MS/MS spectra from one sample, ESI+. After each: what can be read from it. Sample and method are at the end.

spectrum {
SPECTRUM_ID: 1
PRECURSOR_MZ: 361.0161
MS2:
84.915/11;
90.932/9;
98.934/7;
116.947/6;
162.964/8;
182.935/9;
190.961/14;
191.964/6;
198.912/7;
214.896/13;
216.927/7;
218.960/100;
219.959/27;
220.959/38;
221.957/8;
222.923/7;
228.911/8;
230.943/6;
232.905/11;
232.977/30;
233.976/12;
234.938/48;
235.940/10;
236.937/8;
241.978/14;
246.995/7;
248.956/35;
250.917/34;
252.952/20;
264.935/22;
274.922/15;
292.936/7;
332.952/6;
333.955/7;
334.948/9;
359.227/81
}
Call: Reads as inorganic or metal-containing ion. Estimated probability 0.65. RT 0.2 min.

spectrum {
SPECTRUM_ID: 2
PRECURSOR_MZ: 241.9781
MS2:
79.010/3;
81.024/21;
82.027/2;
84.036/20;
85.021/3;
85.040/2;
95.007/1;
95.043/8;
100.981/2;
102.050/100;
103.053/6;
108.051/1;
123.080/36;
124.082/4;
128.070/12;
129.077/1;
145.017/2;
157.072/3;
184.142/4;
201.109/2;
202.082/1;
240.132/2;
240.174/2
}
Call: Reads as inorganic or metal-containing ion. This scan alone may not settle the call. Estimated probability 0.74. RT 0.2 min.

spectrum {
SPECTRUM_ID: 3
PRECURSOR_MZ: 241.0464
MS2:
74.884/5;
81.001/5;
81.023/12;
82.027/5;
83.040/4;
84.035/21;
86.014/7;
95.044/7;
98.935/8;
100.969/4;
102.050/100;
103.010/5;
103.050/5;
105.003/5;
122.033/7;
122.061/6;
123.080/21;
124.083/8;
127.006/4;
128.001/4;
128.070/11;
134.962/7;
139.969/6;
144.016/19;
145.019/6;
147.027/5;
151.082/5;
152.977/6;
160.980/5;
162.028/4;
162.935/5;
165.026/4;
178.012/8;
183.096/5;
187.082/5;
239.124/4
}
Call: Fragments with one fitting formula: 103.050 C3H7N2O2+. RT 0.3 min.

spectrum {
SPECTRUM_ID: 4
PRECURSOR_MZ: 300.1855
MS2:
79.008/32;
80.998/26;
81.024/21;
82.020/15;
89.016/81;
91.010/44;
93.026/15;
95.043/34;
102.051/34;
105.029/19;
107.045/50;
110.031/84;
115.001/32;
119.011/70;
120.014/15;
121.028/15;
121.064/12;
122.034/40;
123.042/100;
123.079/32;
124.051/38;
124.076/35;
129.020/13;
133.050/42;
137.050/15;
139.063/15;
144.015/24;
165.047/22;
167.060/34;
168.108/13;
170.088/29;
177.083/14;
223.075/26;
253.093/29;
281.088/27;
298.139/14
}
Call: Fragments with one fitting formula: 124.076 C7H10NO+, 124.051 C5H6N3O+. RT 2.2 min.

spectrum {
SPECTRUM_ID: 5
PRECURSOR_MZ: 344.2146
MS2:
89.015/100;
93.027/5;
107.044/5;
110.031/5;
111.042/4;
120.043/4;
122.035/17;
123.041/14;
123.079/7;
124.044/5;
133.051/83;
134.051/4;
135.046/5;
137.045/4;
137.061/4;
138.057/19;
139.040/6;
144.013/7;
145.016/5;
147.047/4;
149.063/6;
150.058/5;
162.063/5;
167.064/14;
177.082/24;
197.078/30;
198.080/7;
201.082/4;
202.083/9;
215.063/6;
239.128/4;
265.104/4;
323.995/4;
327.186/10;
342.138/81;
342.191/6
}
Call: Fragments with one fitting formula: 133.051 C6H5N4+, 122.035 C5H4N3O+. RT 2.3 min.

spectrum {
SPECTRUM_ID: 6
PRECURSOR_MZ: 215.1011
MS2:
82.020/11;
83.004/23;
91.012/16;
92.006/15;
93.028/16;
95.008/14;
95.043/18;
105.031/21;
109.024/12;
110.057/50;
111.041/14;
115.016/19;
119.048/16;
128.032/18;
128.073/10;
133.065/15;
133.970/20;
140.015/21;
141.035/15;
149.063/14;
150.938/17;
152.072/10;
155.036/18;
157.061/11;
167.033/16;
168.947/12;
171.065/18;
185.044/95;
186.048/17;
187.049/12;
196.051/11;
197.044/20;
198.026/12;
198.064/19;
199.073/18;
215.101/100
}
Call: Fragments with one fitting formula: 171.065 C8H11O4+, 157.061 C6H9N2O3+. RT 2.3 min.

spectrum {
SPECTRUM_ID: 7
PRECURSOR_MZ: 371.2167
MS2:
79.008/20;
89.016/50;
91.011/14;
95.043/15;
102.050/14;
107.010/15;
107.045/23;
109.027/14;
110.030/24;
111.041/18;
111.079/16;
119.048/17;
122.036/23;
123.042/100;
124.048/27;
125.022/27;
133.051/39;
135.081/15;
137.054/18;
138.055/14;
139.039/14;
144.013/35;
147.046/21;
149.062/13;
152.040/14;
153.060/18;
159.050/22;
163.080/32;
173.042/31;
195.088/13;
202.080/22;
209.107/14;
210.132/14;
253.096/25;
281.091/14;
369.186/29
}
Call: Fragments with one fitting formula: 139.039 C7H7O3+, 138.055 C7H8NO2+. RT 2.3 min.

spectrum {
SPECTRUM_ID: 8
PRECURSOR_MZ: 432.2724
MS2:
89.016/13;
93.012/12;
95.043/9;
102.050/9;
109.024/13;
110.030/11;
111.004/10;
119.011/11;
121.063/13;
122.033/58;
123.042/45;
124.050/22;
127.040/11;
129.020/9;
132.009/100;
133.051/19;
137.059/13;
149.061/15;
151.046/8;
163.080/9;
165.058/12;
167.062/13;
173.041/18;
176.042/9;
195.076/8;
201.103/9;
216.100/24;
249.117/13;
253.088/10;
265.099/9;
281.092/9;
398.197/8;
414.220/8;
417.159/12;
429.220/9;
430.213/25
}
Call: Fragments with one fitting formula: 133.051 C6H5N4+, 124.050 C5H6N3O+. RT 2.4 min.

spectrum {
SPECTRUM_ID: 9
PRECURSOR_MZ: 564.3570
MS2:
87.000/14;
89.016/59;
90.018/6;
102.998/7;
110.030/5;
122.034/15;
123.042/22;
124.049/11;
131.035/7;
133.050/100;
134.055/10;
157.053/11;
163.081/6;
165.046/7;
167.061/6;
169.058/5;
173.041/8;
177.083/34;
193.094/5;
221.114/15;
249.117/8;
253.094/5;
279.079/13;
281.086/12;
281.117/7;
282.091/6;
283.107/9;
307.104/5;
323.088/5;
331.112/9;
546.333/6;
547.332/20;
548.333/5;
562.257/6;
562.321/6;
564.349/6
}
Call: Fragments with one fitting formula: 167.061 C11H7N2+, 133.050 C5H9O4+. RT 2.4 min.

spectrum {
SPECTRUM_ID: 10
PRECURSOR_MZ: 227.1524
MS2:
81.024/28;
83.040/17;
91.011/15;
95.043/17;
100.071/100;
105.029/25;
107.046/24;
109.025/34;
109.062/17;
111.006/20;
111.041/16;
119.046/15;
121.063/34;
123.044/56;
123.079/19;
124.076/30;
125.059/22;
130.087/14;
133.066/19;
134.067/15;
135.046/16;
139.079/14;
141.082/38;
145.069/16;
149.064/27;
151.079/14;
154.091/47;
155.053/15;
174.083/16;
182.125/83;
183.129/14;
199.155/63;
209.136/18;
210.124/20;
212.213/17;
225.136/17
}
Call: Fragments with one fitting formula: 130.087 C6H12NO2+. RT 2.5 min.

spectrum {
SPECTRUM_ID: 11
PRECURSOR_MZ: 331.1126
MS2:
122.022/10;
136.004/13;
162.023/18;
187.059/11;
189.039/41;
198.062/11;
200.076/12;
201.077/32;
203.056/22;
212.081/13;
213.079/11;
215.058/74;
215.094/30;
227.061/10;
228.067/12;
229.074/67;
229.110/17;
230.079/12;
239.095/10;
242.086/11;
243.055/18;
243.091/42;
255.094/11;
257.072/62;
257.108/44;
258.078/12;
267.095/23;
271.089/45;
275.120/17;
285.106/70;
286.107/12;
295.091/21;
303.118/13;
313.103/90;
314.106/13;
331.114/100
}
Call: Mass differences fit CO to 303.118, 2 H2O to 295.091, CH2O2 to 285.106. RT 2.5 min.

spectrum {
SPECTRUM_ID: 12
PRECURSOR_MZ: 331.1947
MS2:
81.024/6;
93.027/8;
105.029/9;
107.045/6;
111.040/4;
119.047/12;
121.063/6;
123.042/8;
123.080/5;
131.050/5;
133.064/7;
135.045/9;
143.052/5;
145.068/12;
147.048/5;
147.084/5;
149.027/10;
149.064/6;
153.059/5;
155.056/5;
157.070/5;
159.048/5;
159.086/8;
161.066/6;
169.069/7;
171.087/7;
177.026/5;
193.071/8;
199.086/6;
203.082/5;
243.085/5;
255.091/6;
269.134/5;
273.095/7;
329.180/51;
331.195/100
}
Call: Fragments with one fitting formula: 123.080 C8H11O+. RT 2.7 min.

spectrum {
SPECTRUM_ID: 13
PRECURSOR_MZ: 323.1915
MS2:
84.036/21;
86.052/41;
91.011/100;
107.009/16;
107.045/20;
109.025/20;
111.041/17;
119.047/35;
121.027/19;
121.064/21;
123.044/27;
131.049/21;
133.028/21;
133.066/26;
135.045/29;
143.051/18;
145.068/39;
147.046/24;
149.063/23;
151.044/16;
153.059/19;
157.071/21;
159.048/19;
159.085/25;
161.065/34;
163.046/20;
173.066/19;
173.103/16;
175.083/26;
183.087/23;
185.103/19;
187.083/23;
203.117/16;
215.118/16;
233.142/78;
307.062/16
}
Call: Fragments with one fitting formula: 173.103 C6H13N4O2+. RT 2.7 min.

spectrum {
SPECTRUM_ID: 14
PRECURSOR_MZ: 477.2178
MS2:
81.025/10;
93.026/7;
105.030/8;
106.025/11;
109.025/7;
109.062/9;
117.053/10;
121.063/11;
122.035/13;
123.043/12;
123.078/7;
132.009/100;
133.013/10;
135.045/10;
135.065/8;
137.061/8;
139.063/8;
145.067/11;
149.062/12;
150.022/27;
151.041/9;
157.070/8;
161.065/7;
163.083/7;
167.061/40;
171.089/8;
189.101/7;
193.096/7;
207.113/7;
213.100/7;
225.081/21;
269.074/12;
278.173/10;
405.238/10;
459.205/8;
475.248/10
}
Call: Fragments with one fitting formula: 135.065 C5H11O4+, 122.035 C5H4N3O+. RT 2.7 min.

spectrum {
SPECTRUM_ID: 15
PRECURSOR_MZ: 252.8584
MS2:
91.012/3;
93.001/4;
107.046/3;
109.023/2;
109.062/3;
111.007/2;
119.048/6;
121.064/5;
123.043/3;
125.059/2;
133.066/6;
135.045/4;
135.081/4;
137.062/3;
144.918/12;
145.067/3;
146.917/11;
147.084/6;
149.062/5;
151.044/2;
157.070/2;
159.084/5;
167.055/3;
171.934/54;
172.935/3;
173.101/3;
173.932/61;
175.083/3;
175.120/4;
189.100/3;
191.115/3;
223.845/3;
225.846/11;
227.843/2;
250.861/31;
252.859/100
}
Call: Not annotated. RT 2.7 min.

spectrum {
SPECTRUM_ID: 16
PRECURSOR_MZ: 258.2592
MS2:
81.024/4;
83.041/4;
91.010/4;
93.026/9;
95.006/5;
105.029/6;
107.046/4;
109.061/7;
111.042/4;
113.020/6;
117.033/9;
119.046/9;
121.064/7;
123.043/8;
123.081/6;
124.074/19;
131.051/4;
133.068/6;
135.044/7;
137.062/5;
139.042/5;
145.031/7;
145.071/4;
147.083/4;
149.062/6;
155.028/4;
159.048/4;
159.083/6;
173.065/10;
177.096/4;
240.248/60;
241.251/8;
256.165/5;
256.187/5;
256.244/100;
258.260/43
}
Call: Mass differences fit H2O to 240.248. RT 2.8 min.

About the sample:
Sample origin: Pseudo-nitzschia multistriata
Acquired on: impact HD
Run details: extract: methanol; C18 solid phase extraction; material: culture supernatant (exometabolome)
Dataset: Pseudo-nitzschia multistriata
